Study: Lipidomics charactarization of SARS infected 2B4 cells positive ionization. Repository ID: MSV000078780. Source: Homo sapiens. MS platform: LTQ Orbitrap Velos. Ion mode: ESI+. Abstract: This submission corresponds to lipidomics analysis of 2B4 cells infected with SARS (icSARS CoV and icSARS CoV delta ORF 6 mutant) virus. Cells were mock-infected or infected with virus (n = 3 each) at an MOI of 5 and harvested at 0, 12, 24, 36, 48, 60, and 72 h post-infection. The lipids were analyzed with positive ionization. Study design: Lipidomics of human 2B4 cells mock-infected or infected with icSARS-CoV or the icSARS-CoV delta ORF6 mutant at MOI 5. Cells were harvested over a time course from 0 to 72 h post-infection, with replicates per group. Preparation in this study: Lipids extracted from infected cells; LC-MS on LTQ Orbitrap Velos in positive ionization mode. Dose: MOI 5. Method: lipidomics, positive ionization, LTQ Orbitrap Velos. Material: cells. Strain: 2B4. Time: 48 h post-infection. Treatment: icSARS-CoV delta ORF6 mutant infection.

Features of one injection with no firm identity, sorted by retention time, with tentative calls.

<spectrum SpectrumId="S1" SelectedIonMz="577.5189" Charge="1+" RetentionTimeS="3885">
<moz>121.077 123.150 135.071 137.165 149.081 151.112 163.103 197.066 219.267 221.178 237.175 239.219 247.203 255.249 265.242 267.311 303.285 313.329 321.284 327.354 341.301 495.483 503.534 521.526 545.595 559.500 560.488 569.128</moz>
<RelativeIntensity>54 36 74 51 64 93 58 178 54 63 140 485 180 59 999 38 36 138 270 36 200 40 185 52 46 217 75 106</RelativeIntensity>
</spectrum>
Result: Best ion formula, uncertain: C37H69O4+. A better scan would help confirm this. Much of the strong signal is not assigned to this ion.

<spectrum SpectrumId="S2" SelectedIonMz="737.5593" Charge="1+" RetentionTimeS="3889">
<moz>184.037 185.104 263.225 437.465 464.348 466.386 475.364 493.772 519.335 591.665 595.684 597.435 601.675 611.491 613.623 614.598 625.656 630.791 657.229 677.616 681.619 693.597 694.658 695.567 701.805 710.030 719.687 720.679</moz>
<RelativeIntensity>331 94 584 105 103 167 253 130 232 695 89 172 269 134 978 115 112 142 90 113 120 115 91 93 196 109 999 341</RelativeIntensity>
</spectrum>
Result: Best ion formula, uncertain: C42H78N2O6P+. A better scan would help confirm this.

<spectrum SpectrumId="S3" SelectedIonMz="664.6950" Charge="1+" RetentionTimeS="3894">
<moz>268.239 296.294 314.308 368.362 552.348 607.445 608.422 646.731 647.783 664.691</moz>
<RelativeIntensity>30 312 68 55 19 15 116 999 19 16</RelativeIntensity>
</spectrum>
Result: Best ion formula, uncertain: C44H90NO2+. Much of the strong signal is not assigned to this ion.

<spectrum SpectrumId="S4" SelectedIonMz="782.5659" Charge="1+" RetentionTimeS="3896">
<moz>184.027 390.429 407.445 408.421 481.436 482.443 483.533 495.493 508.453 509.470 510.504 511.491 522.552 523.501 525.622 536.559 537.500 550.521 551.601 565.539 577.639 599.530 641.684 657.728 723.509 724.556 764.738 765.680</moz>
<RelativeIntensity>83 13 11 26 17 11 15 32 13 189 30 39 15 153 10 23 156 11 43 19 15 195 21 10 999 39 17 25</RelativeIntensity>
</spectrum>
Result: Best ion formula, uncertain: C44H81NO8P+. A better scan would help confirm this. Much of the strong signal is not assigned to this ion.

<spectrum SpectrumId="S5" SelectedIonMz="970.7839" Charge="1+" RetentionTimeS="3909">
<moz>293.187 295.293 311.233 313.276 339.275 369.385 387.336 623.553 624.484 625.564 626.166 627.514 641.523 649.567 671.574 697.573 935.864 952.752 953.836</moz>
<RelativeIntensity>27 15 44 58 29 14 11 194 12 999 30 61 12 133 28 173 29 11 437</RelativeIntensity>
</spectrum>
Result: Best ion formula, uncertain: C63H104NO6+. A better scan would help confirm this.
Fragment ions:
- 623.553 C46H71+
- 627.514 C44H67O2+
- 649.567 C48H73+
- 697.573 C45H77O5+

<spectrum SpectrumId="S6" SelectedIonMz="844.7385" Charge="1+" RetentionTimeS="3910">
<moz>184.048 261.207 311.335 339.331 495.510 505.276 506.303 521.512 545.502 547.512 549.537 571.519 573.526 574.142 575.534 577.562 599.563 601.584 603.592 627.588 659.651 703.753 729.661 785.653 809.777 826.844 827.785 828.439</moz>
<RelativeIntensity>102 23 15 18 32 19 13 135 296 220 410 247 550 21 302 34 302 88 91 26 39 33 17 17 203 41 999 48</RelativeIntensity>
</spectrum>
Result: Best ion formula, uncertain: C53H98NO6+.

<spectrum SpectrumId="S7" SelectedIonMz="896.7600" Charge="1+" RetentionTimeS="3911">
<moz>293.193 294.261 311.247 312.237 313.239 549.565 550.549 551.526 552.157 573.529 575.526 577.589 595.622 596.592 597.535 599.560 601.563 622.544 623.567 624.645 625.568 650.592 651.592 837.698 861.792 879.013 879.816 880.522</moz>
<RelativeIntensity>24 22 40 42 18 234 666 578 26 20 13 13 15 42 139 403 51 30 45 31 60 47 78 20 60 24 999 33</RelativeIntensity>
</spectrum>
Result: Best ion formula, uncertain: C57H100NO6+. The selected precursor is its M+2 isotope peak.

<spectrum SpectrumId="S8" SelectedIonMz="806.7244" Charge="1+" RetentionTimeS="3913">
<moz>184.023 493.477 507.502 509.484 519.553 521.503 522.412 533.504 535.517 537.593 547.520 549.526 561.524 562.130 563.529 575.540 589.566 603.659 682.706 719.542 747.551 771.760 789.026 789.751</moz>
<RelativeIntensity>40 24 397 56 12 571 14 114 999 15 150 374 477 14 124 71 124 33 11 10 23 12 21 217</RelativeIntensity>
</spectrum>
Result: The ion is C50H96NO6+. A better scan would help confirm this.

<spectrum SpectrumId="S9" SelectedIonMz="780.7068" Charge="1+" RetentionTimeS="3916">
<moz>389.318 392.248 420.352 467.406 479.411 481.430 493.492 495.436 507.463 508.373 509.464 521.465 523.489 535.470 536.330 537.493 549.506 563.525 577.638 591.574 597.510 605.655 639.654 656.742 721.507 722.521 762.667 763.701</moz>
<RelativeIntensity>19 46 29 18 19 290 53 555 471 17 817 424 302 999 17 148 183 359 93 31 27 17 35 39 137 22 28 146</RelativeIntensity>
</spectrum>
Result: The ion is C48H94NO6+.

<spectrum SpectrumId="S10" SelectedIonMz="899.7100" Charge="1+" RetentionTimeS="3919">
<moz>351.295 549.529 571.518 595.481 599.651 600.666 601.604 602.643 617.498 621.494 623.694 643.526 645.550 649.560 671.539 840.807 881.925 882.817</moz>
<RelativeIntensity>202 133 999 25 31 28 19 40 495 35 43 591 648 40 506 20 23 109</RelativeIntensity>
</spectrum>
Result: The ion is C57H96NaO6+. A better scan would help confirm this.

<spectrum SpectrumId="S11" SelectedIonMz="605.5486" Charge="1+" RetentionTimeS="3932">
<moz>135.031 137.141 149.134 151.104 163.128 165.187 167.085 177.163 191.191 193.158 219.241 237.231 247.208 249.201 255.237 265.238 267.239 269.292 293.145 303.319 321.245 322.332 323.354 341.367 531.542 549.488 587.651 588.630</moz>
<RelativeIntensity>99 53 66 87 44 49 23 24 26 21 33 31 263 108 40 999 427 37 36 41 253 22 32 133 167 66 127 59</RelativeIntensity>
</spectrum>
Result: Best ion formula, uncertain: C39H73O4+. A better scan would help confirm this. Much of the strong signal is not assigned to this ion.

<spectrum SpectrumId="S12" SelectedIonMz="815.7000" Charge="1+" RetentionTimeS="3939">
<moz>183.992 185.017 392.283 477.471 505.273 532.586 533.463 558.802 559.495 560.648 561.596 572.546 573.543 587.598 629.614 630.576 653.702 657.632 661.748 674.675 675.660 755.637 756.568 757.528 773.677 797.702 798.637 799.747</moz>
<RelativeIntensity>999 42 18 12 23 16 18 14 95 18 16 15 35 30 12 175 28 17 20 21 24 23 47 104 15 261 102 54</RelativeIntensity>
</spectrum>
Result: A weak lead: SM 42:1;O2, C47H95N2O6P, [M+H]+. A better scan would help confirm this.
Fragment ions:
- 183.992 C7H5O4P+•

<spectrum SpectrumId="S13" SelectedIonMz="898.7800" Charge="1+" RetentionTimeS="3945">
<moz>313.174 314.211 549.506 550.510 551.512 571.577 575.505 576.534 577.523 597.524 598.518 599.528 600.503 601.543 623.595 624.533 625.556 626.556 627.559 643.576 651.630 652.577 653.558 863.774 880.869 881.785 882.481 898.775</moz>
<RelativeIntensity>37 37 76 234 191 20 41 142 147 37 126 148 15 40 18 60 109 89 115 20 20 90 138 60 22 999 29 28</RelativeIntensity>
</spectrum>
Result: Best ion formula, uncertain: C57H104NO6+. A better scan would help confirm this.
Fragment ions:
- 550.510 C39H66O+•
- 575.505 C37H67O4+
- 576.534 C37H70NO3+
- 577.523 C40H67NO+•
- 598.518 C39H68NO3+
- 599.528 C39H69NO3+•
- 624.533 C41H70NO3+
- 625.556 C42H73O3+
- 881.785 C57H103NO5+•
- 898.775 C57H104NO6+ precursor

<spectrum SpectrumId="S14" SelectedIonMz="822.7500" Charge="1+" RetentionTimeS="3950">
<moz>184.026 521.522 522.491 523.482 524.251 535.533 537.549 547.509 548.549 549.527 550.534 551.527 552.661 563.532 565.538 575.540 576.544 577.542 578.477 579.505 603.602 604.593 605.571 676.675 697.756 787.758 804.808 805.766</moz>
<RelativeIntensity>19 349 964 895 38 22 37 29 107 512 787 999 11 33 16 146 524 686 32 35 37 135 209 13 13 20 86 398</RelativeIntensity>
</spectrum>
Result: Best ion formula, uncertain: C51H100NO6+. A better scan would help confirm this.

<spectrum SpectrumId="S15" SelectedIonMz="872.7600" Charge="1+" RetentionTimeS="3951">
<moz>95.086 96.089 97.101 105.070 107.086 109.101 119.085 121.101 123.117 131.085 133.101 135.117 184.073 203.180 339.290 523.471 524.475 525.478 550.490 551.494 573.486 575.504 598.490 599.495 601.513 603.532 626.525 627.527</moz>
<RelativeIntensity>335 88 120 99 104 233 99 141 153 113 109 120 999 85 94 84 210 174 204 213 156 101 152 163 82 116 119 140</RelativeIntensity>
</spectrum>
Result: Fragments with one fitting formula: 135.117 C10H15+, 133.101 C10H13+, 131.085 C10H11+, 123.117 C9H15+, 121.101 C9H13+, 119.085 C9H11+, 109.101 C8H13+, 107.086 C8H11+, 105.070 C8H9+, 97.101 C7H13+, 95.086 C7H11+. Formula: undetermined. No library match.

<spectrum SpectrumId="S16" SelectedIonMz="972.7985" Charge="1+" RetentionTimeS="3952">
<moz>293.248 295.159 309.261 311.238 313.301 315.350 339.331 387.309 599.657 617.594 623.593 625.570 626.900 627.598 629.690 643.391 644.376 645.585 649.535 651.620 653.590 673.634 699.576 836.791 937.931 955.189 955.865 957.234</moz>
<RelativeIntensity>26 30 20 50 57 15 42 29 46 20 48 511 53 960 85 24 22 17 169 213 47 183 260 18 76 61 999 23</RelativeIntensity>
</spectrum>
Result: Best ion formula, uncertain: C63H106NO6+. Likely class: Glycerolipids.
Fragment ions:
- 311.238 C22H31O+
- 625.570 C46H73+
- 627.598 C42H77NO2+•
- 673.634 C41H85O6+

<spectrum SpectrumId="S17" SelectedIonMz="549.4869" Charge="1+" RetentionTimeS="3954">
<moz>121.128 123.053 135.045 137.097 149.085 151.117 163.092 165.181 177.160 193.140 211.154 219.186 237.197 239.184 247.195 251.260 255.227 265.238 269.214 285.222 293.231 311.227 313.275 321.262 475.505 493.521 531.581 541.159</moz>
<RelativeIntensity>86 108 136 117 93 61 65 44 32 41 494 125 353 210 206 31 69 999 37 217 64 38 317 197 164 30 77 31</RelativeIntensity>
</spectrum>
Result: The ion is C35H65O4+. A better scan would help confirm this. Much of the strong signal is not assigned to this ion.

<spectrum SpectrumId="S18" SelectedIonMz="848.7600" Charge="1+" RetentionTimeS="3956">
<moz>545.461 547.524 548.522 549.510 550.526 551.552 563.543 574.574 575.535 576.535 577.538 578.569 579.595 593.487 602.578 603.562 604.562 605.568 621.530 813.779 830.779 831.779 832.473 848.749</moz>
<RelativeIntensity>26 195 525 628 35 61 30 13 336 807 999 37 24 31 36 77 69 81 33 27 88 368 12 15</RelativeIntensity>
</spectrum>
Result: Best ion formula, uncertain: C53H100NO6+. The selected precursor is its M+2 isotope peak.

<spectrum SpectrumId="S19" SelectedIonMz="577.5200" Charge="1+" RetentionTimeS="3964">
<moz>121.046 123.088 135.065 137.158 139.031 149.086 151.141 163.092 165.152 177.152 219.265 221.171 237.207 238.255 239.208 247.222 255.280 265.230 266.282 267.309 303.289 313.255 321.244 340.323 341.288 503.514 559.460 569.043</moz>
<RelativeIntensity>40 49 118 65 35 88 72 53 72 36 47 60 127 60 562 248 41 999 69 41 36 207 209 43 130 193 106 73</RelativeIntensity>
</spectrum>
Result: Best ion formula, uncertain: C37H69O4+. A better scan would help confirm this. Much of the strong signal is not assigned to this ion.
